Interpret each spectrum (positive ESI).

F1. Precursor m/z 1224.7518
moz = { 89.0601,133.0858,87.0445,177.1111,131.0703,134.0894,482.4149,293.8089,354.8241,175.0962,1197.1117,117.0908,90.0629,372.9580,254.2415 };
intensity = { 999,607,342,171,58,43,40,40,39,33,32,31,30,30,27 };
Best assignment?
Likely formula C54H110O28 ([M+NH4]+, ion C54H114NO28+). (p = 0.75). Retention time: 624 s.
Fragment ions: m/z 131.0703 C6H11O3+; m/z 89.0601 C4H9O2+; m/z 87.0445 C4H7O2+
Ranked candidates for C54H110O28 [M+NH4]+: heptacosaethylene glycol, OCCOCCOCCOCCOCCOCCOCCOCCOCCOCCOCCOCCOCCOCCOCCOCCOCCOCCOCCOCCOCCOCCOCCOCCOCCOCCOCCO, p=0.43; not listed, p=0.57

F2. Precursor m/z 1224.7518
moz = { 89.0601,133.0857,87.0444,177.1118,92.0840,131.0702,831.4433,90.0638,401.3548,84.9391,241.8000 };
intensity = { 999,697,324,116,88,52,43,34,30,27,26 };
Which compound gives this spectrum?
Likely formula C54H110O28 ([M+NH4]+, ion C54H114NO28+). (p = 0.75). Retention time: 624 s.
Fragment ions: m/z 831.4433 C34H71O22+; m/z 131.0702 C6H11O3+; m/z 89.0601 C4H9O2+; m/z 87.0444 C4H7O2+
Ranked candidates for C54H110O28 [M+NH4]+: heptacosaethylene glycol, OCCOCCOCCOCCOCCOCCOCCOCCOCCOCCOCCOCCOCCOCCOCCOCCOCCOCCOCCOCCOCCOCCOCCOCCOCCOCCOCCO, p=0.43; not listed, p=0.57

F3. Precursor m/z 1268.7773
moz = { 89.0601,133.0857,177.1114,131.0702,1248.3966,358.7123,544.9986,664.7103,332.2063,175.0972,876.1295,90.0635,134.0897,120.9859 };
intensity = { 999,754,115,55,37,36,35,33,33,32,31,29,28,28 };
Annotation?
Tentatively OCCOCCOCCOCCOCCOCCOCCOCCOCCOCCOCCOCCOCCOCCOCCOCCOCCOCCOCCOCCOCCOCCOCCOCCOCCOCCOCCOCCO (C56H114O29, [M+NH4]+). (p = 0.51). Retention time: 626 s.
Fragment ions: m/z 131.0702 C6H11O3+; m/z 89.0601 C4H9O2+
Ranked candidates for C56H114O29 [M+NH4]+: OCCOCCOCCOCCOCCOCCOCCOCCOCCOCCOCCOCCOCCOCCOCCOCCOCCOCCOCCOCCOCCOCCOCCOCCOCCOCCOCCOCCO, p=0.51; not listed, p=0.49

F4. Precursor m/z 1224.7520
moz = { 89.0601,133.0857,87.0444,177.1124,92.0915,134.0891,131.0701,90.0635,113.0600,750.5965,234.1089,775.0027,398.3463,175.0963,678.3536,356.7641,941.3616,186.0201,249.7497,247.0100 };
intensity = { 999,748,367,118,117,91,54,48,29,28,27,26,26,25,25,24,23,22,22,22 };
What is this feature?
Likely formula C54H110O28 ([M+NH4]+, ion C54H114NO28+). (p = 0.74). Retention time: 627 s.
Fragment ions: m/z 177.1124 C8H17O4+; m/z 131.0701 C6H11O3+; m/z 89.0601 C4H9O2+; m/z 87.0444 C4H7O2+
Ranked candidates for C54H110O28 [M+NH4]+: heptacosaethylene glycol, OCCOCCOCCOCCOCCOCCOCCOCCOCCOCCOCCOCCOCCOCCOCCOCCOCCOCCOCCOCCOCCOCCOCCOCCOCCOCCOCCO, p=0.43; not listed, p=0.57

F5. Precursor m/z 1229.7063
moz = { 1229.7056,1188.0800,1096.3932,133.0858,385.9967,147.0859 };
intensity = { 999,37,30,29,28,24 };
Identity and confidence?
Tentative composition C54H110NaO28+. This ion alone may not settle the call. Retention time: 627 s.

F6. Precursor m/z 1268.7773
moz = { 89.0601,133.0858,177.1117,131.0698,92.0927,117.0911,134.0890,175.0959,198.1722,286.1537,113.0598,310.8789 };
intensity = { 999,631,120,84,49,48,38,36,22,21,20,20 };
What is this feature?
Tentatively OCCOCCOCCOCCOCCOCCOCCOCCOCCOCCOCCOCCOCCOCCOCCOCCOCCOCCOCCOCCOCCOCCOCCOCCOCCOCCOCCOCCO (C56H114O29, [M+NH4]+). (p = 0.51). Retention time: 627 s.
Fragment ions: m/z 117.0911 C6H13O2+; m/z 89.0601 C4H9O2+
Ranked candidates for C56H114O29 [M+NH4]+: OCCOCCOCCOCCOCCOCCOCCOCCOCCOCCOCCOCCOCCOCCOCCOCCOCCOCCOCCOCCOCCOCCOCCOCCOCCOCCOCCOCCO, p=0.51; not listed, p=0.49

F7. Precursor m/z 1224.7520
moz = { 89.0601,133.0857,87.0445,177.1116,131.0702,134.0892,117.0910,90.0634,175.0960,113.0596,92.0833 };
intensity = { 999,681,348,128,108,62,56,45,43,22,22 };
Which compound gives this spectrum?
Likely formula C54H110O28 ([M+NH4]+, ion C54H114NO28+). (p = 0.76). Retention time: 628 s.
Fragment ions: m/z 131.0702 C6H11O3+; m/z 117.0910 C6H13O2+; m/z 89.0601 C4H9O2+; m/z 87.0445 C4H7O2+
Ranked candidates for C54H110O28 [M+NH4]+: heptacosaethylene glycol, OCCOCCOCCOCCOCCOCCOCCOCCOCCOCCOCCOCCOCCOCCOCCOCCOCCOCCOCCOCCOCCOCCOCCOCCOCCOCCOCCO, p=0.43; not listed, p=0.57

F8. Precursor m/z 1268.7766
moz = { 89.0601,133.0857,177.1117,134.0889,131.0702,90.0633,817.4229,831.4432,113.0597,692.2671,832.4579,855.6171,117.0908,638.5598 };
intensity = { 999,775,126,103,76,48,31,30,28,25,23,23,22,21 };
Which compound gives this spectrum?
Tentatively OCCOCCOCCOCCOCCOCCOCCOCCOCCOCCOCCOCCOCCOCCOCCOCCOCCOCCOCCOCCOCCOCCOCCOCCOCCOCCOCCOCCO (C56H114O29, [M+NH4]+). (p = 0.51). Retention time: 629 s.
Fragment ions: m/z 131.0702 C6H11O3+; m/z 89.0601 C4H9O2+
Ranked candidates for C56H114O29 [M+NH4]+: OCCOCCOCCOCCOCCOCCOCCOCCOCCOCCOCCOCCOCCOCCOCCOCCOCCOCCOCCOCCOCCOCCOCCOCCOCCOCCOCCOCCO, p=0.51; not listed, p=0.49

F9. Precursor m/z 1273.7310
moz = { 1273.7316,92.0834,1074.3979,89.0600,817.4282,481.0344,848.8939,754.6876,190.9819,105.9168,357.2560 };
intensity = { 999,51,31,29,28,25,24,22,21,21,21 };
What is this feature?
Tentative composition C56H114NaO29+. This ion alone may not settle the call. Retention time: 629 s.

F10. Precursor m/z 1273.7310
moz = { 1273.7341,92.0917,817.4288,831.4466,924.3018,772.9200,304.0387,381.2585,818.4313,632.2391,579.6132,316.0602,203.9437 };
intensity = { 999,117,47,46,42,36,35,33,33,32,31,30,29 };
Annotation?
Tentative composition C56H114NaO29+. This ion alone may not settle the call. Retention time: 630 s.

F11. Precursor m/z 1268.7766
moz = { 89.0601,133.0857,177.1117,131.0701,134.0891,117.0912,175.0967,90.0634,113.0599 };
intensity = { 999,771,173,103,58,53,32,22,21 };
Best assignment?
Tentatively OCCOCCOCCOCCOCCOCCOCCOCCOCCOCCOCCOCCOCCOCCOCCOCCOCCOCCOCCOCCOCCOCCOCCOCCOCCOCCOCCOCCO (C56H114O29, [M+NH4]+). (p = 0.51). Retention time: 630 s.
Fragment ions: m/z 131.0701 C6H11O3+; m/z 117.0912 C6H13O2+; m/z 89.0601 C4H9O2+
Ranked candidates for C56H114O29 [M+NH4]+: OCCOCCOCCOCCOCCOCCOCCOCCOCCOCCOCCOCCOCCOCCOCCOCCOCCOCCOCCOCCOCCOCCOCCOCCOCCOCCOCCOCCO, p=0.51; not listed, p=0.49

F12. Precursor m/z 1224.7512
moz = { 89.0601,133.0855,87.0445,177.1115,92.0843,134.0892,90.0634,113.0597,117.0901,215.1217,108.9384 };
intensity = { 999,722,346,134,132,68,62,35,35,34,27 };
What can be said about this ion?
Low-mass fragments fit 89.0601 C4H9O2+, 87.0445 C4H7O2+. Retention time: 630 s.

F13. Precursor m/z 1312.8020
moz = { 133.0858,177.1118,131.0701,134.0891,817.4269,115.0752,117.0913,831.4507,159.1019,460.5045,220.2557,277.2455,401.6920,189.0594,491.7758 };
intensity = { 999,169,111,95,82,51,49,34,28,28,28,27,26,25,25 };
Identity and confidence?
Likely formula C58H118O30 ([M+NH4]+, ion C58H122NO30+). (p = 0.79). Retention time: 631 s.
Fragment ions: m/z 177.1118 C8H17O4+; m/z 131.0701 C6H11O3+; m/z 117.0913 C6H13O2+; m/z 115.0752 C6H11O2+
Ranked candidates for C58H118O30 [M+NH4]+: OCCOCCOCCOCCOCCOCCOCCOCCOCCOCCOCCOCCOCCOCCOCCOCCOCCOCCOCCOCCOCCOCCOCCOCCOCCOCCOCCOCCOCCO, p=0.46; not listed, p=0.54

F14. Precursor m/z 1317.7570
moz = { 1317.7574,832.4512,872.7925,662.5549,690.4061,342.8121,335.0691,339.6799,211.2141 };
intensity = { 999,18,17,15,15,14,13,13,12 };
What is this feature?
Tentative composition C58H118NaO30+. This ion alone may not settle the call. Retention time: 632 s.

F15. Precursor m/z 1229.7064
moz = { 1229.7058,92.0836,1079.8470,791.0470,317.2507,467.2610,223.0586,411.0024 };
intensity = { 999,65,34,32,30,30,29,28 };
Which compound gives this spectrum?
Tentative composition C54H110NaO28+. This ion alone may not settle the call. Retention time: 632 s.

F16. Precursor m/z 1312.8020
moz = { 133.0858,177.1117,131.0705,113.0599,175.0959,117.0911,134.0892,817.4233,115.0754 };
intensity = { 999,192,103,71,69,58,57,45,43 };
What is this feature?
Likely formula C58H118O30 ([M+NH4]+, ion C58H122NO30+). (p = 0.81). Retention time: 632 s.
Fragment ions: m/z 131.0705 C6H11O3+; m/z 117.0911 C6H13O2+; m/z 115.0754 C6H11O2+; m/z 113.0599 C6H9O2+
Ranked candidates for C58H118O30 [M+NH4]+: OCCOCCOCCOCCOCCOCCOCCOCCOCCOCCOCCOCCOCCOCCOCCOCCOCCOCCOCCOCCOCCOCCOCCOCCOCCOCCOCCOCCOCCO, p=0.46; not listed, p=0.54

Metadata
Organism: Theonella swinhoei
Mass spectrometer: Q Exactive
Preparation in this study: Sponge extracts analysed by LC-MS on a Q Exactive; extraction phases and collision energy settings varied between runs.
Data set: Theonella swinhoei (white chemotype)
